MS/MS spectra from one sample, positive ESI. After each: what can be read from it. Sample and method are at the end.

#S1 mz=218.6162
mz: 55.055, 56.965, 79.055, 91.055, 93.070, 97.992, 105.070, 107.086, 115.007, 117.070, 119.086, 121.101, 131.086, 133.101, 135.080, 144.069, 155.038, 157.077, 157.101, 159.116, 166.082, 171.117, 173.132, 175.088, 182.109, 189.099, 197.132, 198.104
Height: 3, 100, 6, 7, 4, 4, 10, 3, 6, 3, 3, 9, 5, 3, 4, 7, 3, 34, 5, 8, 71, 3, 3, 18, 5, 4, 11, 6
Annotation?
No formula scored well. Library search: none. Retention 12.0 min.

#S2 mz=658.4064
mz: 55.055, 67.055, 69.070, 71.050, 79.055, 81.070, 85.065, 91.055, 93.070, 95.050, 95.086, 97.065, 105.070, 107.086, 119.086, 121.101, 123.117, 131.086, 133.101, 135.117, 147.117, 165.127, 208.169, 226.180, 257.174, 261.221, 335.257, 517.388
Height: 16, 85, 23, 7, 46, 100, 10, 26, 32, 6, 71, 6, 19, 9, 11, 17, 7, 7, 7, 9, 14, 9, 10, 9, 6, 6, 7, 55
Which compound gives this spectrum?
Precursor loses C2H8NO4P to 517.388. Tentative composition C34H61NO9P+. Retention 12.8 min.

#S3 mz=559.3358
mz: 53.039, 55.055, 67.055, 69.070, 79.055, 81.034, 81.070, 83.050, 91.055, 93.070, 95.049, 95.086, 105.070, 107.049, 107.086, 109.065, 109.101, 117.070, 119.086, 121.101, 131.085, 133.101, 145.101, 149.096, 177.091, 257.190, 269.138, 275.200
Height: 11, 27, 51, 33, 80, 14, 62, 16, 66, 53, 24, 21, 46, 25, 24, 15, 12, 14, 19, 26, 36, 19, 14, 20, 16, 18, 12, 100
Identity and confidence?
Fragments with one fitting formula: 131.085 C10H11+, 105.070 C8H9+, 93.070 C7H9+, 91.055 C7H7+, 81.070 C6H9+, 79.055 C6H7+, 69.070 C5H9+, 67.055 C5H7+. Possible markers: 91.055 (benzyl or tropylium). Tentative formulas, best first: C31H47N2O7+ (score 0.49, explains 100%). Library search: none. Retention 12.5 min.

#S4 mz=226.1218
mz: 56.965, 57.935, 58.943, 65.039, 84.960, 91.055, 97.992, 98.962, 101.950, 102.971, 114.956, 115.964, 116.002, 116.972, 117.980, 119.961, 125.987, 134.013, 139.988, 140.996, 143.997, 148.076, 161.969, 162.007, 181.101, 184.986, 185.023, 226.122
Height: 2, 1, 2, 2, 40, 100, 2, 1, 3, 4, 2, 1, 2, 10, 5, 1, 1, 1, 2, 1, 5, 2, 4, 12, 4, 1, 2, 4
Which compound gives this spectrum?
Tentative composition C15H16NO+. Retention 11.9 min.

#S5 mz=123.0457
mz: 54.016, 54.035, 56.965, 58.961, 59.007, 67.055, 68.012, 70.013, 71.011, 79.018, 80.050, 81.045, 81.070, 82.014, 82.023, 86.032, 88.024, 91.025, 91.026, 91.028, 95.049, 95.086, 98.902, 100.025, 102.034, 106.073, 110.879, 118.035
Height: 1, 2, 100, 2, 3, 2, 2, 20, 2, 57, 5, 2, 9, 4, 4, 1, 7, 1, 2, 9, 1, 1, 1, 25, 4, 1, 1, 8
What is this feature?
Fragments with one fitting formula: 79.018 C5H3O+. No formula scored well. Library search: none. Retention 12.0 min.

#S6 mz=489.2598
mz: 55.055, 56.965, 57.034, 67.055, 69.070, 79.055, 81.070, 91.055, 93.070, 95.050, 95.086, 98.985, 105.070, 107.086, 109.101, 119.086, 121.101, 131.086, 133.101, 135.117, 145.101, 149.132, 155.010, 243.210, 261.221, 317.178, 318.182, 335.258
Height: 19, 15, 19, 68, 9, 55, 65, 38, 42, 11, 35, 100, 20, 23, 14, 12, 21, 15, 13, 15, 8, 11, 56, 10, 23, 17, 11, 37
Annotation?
Tentative composition C24H42O8P+. Retention 12.1 min.

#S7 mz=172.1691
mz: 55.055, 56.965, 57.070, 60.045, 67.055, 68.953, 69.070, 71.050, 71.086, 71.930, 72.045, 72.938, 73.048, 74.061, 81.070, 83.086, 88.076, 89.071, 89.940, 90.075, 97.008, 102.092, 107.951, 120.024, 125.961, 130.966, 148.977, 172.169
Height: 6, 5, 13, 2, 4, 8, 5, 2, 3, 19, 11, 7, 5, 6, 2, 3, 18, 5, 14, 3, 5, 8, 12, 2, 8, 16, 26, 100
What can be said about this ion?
Ion C10H22NO+, likely [M+H]+ of C10H21NO; structure open. Retention 12.1 min.

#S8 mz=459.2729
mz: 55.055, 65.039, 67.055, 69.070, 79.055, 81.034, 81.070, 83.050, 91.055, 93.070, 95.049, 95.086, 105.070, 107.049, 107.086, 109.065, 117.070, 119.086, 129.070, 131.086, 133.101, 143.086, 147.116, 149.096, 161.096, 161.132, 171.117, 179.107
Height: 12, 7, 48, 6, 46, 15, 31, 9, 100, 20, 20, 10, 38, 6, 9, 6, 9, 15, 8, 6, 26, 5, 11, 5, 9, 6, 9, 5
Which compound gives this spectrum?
Tentative composition C27H39O6+. Retention 11.7 min.

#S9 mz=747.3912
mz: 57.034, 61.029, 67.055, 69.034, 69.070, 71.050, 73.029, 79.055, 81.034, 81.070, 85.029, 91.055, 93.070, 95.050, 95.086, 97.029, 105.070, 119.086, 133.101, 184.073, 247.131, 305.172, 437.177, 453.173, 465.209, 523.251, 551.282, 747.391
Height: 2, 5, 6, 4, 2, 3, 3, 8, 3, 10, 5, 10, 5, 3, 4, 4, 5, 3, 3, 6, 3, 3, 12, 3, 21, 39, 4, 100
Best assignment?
Tentative composition C38H60NaO13+. Retention 12.7 min.
Chance of each structure for C38H60O13 [M+Na]+: CCCCCCC(=O)OC1C(=CC(=O)OC)CC2CC(C(C)O)OC(=O)CC(O)CC3CCCC(CC4CCOC(C=CC(C)(C)C1(O)O2)O4)O3, p=21%; CCCCCCCC(=O)OC1C(=CC(=O)OC)CC2CC(CO)OC(=O)CCC(O)C3CCCC(CC4CCOC(C=CC(C)(C)C1(O)O2)O4)O3, p=8%; none of these, p=71%

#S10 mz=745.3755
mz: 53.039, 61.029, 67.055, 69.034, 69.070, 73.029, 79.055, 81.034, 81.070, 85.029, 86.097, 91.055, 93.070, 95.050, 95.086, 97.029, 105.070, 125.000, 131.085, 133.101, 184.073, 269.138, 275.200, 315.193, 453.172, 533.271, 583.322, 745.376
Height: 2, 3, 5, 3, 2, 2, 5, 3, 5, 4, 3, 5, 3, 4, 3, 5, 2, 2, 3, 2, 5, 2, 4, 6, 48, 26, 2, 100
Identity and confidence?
Fragments with one fitting formula: 97.029 C5H5O2+, 95.050 C6H7O+, 91.055 C7H7+, 85.029 C4H5O2+, 81.070 C6H9+, 79.055 C6H7+, 67.055 C5H7+, 61.029 C2H5O2+. Tentative formulas, best first: C38H58NaO13+ (score 0.12, explains 96%). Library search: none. Retention 12.5 min.

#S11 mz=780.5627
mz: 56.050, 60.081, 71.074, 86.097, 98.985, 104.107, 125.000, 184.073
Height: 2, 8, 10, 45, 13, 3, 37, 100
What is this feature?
Fragments with one fitting formula: 86.097 C5H12N+, 60.081 C3H10N+. No formula scored well. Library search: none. Retention 12.3 min.

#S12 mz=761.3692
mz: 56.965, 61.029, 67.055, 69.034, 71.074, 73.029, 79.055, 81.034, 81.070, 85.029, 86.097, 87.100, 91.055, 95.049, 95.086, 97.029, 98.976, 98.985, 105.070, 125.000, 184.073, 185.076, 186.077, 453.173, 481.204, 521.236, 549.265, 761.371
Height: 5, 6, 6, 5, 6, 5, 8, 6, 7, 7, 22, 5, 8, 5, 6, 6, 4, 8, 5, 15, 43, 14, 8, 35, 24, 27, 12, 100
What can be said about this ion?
Fragments with one fitting formula: 97.029 C5H5O2+, 95.086 C7H11+, 91.055 C7H7+, 86.097 C5H12N+, 85.029 C4H5O2+, 81.070 C6H9+, 79.055 C6H7+, 67.055 C5H7+. Possible markers: 91.055 (benzyl or tropylium). No formula scored well. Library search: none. Retention 12.5 min.

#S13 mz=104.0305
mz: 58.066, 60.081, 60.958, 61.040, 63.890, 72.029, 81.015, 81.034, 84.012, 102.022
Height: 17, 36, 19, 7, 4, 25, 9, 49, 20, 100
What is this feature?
No formula scored well. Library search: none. Retention 12.7 min.

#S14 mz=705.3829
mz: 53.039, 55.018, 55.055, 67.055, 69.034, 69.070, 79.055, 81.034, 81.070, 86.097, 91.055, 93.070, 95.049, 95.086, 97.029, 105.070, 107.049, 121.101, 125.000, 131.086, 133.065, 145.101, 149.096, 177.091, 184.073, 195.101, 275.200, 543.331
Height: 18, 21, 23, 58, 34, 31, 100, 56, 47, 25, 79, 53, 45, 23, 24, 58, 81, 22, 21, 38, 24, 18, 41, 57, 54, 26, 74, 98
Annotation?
Fragments with one fitting formula: 107.049 C7H7O+, 105.070 C8H9+, 93.070 C7H9+, 91.055 C7H7+, 81.070 C6H9+, 81.034 C5H5O+, 79.055 C6H7+, 67.055 C5H7+. Possible markers: 91.055 (benzyl or tropylium). No formula scored well. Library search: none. Retention 12.5 min.

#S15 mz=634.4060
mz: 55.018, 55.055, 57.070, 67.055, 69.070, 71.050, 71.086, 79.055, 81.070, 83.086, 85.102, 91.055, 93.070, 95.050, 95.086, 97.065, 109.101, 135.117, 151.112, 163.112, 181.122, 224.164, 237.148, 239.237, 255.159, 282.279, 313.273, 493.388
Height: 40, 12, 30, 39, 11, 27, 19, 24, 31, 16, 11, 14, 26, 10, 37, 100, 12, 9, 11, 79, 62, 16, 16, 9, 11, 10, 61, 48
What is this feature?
Tentative composition C32H61NO9P+. Retention 11.9 min.

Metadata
Sample origin: Arabidopsis thaliana
Acquired on: Q Exactive
This injection: treatment: wounding; setting: far-red enriched light; material: leaves; extract: methanol-water (1:1); time: 0 h after wounding; method: C18 reverse phase, positive ESI, Q Exactive; genotype: sulfotransferase 2a mutant
Title: Athaliana WT mutant 0-6h positive mode
